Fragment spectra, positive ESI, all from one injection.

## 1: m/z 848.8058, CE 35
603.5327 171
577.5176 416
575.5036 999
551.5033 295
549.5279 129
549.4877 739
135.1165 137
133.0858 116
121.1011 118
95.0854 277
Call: Ion formula probably C54H106NO5+. This scan alone may not settle the call. The spectrum may be mixed. RT = 13.3 min.
Peaks: 95.0854 C7H11+; 121.1011 C9H13+; 135.1165 C10H15+; 549.4877 C35H65O4+; 551.5033 C35H67O4+; 577.5176 C37H69O4+

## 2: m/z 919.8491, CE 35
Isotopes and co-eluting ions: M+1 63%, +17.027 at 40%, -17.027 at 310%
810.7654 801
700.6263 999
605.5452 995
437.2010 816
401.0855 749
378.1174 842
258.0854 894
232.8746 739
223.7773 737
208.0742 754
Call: Composition C58H112NO6+; not identified further. The selected precursor is its M+1 isotope peak. RT = 13.3 min

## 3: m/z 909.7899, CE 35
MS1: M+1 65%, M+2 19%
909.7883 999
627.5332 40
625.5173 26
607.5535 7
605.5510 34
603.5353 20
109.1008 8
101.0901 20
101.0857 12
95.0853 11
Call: C57H106NaO6+; most likely C57H106O6 as [M+Na]+. No structure assigned. Class: Glycerolipids. RT = 13.4 min.
Peaks: 95.0853 C7H11+; 109.1008 C8H13+; 603.5353 C39H71O4+; 605.5510 C39H73O4+; 625.5173 C39H70NaO4+; 909.7883 C57H106NaO6+ (precursor)

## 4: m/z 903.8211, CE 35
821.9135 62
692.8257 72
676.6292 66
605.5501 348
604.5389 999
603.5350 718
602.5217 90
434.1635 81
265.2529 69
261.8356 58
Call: Composition C57H108NO6+; not identified further. Class: Glycerolipids. The selected precursor is its M+1 isotope peak. RT = 13.4 min

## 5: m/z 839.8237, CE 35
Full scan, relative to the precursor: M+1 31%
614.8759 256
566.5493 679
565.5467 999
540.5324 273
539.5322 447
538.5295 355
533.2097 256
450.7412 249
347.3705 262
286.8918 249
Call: Ion formula probably C53H108NO5+. The selected precursor is its M+1 isotope peak. RT = 13.7 min

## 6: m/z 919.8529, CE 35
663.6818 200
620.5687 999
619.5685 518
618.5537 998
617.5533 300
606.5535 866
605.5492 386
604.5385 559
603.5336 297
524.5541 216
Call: Composition C58H112NO6+; not identified further. The selected precursor is its M+1 isotope peak. RT = 13.7 min

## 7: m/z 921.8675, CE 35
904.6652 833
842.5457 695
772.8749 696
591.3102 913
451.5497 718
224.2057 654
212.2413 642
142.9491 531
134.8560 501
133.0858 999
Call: Ion formula probably C58H114NO6+. The selected precursor is its M+1 isotope peak. The spectrum may be mixed. RT = 13.7 min

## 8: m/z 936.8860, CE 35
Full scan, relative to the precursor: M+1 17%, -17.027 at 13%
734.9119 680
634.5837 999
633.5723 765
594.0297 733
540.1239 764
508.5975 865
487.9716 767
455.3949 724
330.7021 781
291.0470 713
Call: Ion formula probably C59H116NO6+. The selected precursor is its M+2 isotope peak. RT = 13.8 min

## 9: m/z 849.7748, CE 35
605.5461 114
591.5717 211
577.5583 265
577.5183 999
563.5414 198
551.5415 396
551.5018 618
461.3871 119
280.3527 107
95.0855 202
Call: Ion formula probably C53H102NO6+. RT = 13.9 min

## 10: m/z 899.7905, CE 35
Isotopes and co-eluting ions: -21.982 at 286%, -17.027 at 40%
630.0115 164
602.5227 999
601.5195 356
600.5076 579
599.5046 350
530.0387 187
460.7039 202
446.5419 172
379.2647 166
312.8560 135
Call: Composition C57H104NO6+; not identified further. The selected precursor is its M+1 isotope peak. RT = 13.9 min

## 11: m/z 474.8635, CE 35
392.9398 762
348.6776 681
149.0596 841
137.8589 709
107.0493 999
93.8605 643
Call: Likely inorganic or metal-containing ion. RT = 13.9 min

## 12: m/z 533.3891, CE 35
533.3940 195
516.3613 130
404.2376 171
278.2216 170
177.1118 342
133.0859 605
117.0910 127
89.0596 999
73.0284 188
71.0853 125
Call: Fragments with one fitting formula: 133.0859 C6H13O3+, 117.0910 C6H13O2+, 89.0596 C4H9O2+, 73.0284 C3H5O2+, 71.0853 C5H11+. Commonly read as 133.0859 (polyethylene glycol unit), 89.0596 (polyethylene glycol unit), though other structures fit. The spectrum may be mixed. RT = 14.0 min

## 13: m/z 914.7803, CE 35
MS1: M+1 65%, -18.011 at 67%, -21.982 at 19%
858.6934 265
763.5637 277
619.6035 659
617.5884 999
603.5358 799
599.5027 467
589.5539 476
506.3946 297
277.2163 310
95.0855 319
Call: Composition C57H104NO7+; not identified further. Class: Glycerolipids. This scan alone may not settle the call. RT = 14.1 min.
Peaks: 95.0855 C7H11+; 277.2163 C18H29O2+; 506.3946 C31H54O5+•; 589.5539 C39H73O3+; 599.5027 C39H67O4+; 603.5358 C39H71O4+; 619.6035 C41H79O3+

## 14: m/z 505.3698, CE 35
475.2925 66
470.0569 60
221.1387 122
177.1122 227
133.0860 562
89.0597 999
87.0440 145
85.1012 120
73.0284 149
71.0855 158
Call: Fragments with one fitting formula: 133.0860 C6H13O3+, 89.0597 C4H9O2+, 87.0440 C4H7O2+, 85.1012 C6H13+, 73.0284 C3H5O2+, 71.0855 C5H11+. Commonly read as 133.0860 (polyethylene glycol unit), 89.0597 (polyethylene glycol unit), though other structures fit. RT = 14.3 min

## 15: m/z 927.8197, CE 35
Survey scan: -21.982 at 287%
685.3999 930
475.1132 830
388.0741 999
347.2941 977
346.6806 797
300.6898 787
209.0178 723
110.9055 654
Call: Ion formula probably C59H108NO6+. The selected precursor is its M+1 isotope peak. RT = 14.3 min

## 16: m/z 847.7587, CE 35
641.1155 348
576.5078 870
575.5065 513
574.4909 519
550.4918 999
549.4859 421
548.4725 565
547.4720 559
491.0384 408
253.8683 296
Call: Composition C53H100NO6+; not identified further. The selected precursor is its M+1 isotope peak. RT = 14.3 min

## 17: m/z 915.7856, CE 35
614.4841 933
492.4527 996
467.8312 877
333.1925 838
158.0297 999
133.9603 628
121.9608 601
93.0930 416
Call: Ion formula probably C57H104NO7+. The selected precursor is its M+1 isotope peak. RT = 14.3 min

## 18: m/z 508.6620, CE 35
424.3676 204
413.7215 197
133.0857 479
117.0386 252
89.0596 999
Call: Fragments with one fitting formula: 133.0857 C6H13O3+, 89.0596 C4H9O2+. Commonly read as 133.0857 (polyethylene glycol unit), 89.0596 (polyethylene glycol unit), though other structures fit. RT = 14.3 min

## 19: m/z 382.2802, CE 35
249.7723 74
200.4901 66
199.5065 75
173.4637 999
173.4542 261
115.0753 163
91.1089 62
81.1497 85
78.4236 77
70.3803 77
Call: Ion formula probably C18H40NO7+. Much of the strong signal is not assigned to this ion. RT = 14.3 min

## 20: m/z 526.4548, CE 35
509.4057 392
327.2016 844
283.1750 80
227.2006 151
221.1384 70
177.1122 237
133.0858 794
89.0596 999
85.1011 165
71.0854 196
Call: Fragments with one fitting formula: 133.0858 C6H13O3+, 89.0596 C4H9O2+, 85.1011 C6H13+, 71.0854 C5H11+. Commonly read as 133.0858 (polyethylene glycol unit), 89.0596 (polyethylene glycol unit), though other structures fit. RT = 14.4 min

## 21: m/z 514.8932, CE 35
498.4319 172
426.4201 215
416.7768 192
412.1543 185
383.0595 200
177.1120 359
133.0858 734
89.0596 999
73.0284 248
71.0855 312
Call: Fragments with one fitting formula: 133.0858 C6H13O3+, 89.0596 C4H9O2+, 73.0284 C3H5O2+, 71.0855 C5H11+. Commonly read as 133.0858 (polyethylene glycol unit), 89.0596 (polyethylene glycol unit), though other structures fit. RT = 14.4 min

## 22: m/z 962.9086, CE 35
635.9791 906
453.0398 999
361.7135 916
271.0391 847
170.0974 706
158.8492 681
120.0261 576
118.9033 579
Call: Ion formula probably C61H120NO6+. This scan alone may not settle the call. Much of the strong signal is not assigned to this ion. RT = 14.4 min

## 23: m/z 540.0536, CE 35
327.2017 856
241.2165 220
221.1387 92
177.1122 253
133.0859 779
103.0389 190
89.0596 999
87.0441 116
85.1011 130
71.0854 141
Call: Fragments with one fitting formula: 133.0859 C6H13O3+, 103.0389 C4H7O3+, 89.0596 C4H9O2+, 87.0441 C4H7O2+, 85.1011 C6H13+, 71.0854 C5H11+. Commonly read as 133.0859 (polyethylene glycol unit), 89.0596 (polyethylene glycol unit), though other structures fit. The spectrum may be mixed. RT = 14.6 min

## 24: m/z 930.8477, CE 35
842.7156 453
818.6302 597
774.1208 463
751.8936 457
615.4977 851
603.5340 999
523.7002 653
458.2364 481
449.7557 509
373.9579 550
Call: Ion formula probably C59H112NO6+. RT = 14.6 min

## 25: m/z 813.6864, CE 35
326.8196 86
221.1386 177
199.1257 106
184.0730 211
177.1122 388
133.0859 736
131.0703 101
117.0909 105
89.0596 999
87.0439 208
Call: Likely the lipid SM 42:2;O2 (C47H93N2O6P, [M+H]+). This scan alone may not settle the call. RT = 14.6 min.
Peaks: 87.0439 C4H7O2+; 117.0909 C6H13O2+; 131.0703 C6H11O3+; 184.0730 C5H15NO4P+

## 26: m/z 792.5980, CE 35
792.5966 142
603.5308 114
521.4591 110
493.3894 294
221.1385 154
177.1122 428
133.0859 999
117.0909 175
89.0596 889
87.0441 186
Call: Fragments with one fitting formula: 133.0859 C6H13O3+, 117.0909 C6H13O2+, 89.0596 C4H9O2+, 87.0441 C4H7O2+. Commonly read as 133.0859 (polyethylene glycol unit), 89.0596 (polyethylene glycol unit), though other structures fit. The spectrum may be mixed. RT = 14.6 min

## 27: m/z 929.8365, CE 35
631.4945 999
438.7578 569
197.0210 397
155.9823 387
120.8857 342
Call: Composition C59H110NO6+; not identified further. The selected precursor is its M+1 isotope peak. RT = 14.7 min

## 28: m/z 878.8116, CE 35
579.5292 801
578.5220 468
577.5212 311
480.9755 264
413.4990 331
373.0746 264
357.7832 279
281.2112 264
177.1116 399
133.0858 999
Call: Ion formula probably C55H106NO6+. The selected precursor is its M+2 isotope peak. The spectrum may be mixed. RT = 14.7 min

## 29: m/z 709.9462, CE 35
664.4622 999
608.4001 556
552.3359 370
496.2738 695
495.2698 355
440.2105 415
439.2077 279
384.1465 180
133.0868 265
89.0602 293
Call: Fragments with one fitting formula: 89.0602 C4H9O2+. Commonly read as 89.0602 (polyethylene glycol unit), though other structures fit. RT = 14.8 min

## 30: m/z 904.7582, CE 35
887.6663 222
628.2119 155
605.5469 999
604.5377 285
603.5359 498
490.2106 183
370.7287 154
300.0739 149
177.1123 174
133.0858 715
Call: Fragments with one fitting formula: 133.0858 C6H13O3+. Commonly read as 133.0858 (polyethylene glycol unit), though other structures fit. RT = 14.8 min

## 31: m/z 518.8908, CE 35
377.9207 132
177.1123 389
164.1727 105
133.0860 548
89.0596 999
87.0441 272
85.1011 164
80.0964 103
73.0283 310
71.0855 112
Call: Fragments with one fitting formula: 133.0860 C6H13O3+, 89.0596 C4H9O2+, 87.0441 C4H7O2+, 85.1011 C6H13+, 73.0283 C3H5O2+, 71.0855 C5H11+. Commonly read as 133.0860 (polyethylene glycol unit), 89.0596 (polyethylene glycol unit), though other structures fit. RT = 14.8 min

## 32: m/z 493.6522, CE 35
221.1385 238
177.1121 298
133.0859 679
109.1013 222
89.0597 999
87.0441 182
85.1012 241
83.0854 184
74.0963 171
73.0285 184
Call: Fragments with one fitting formula: 133.0859 C6H13O3+, 109.1013 C8H13+, 89.0597 C4H9O2+, 87.0441 C4H7O2+, 85.1012 C6H13+, 83.0854 C6H11+, 74.0963 C4H12N+, 73.0285 C3H5O2+. Commonly read as 133.0859 (polyethylene glycol unit), 89.0597 (polyethylene glycol unit), though other structures fit. RT = 15.0 min

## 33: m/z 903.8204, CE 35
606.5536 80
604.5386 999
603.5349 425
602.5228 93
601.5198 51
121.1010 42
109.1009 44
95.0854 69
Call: Composition C57H108NO6+; not identified further. The selected precursor is its M+1 isotope peak. RT = 15.0 min

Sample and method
Sample origin: Homo sapiens
Instrument: Obitrap ID-X Tribrid
Sample: decomposition stage: Fresh; clinical group: deceased body donor; material: tibial bone; time: 2-10 days (fresh, pre-placement); method: reversed-phase C18, positive ESI, lipidomics
Study: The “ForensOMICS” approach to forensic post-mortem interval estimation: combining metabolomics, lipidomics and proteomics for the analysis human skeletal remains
